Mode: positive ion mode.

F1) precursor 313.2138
	57.070:1225 <C4H9+>
	67.055:431 <C5H7+>
	71.086:735 <C5H11+>
	72.949:462
	81.070:1117 <C6H9+>
	83.086:768 <C6H11+>
	85.102:1085 <C6H13+>
	95.086:1417 <C7H11+>
	97.102:937 <C7H13+>
	104.107:765
	109.101:447 <C8H13+>
	123.117:470 <C9H15+ (C10H15NaO2 lost)>
	253.254:514
	281.179:431
	299.190:2800
	313.214:9999 <C19H30NaO2+ precursor>
-> Composition C19H30NaO2+; not identified further. Another ion of the same compound would help confirm this. Elutes at 23.6 min.

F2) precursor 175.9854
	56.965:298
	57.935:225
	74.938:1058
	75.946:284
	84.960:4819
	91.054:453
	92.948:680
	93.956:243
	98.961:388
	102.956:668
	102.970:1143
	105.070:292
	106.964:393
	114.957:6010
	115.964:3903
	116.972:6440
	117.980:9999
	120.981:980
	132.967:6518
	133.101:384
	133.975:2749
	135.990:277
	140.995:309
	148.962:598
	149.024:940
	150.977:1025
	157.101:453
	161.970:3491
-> Likely inorganic or metal-containing ion. Elutes at 23.6 min.

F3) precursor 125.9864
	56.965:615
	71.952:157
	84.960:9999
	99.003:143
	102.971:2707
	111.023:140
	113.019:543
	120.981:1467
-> Reads as calcium adduct ion (CaC3H4NO2+). Elutes at 23.7 min.

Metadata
Source: Pavona decussata
MS platform: ThermoTM Q-ExactiveTM mass spectrometer
Preparation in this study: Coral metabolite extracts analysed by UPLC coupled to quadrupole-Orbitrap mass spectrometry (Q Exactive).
Material: coral
Study: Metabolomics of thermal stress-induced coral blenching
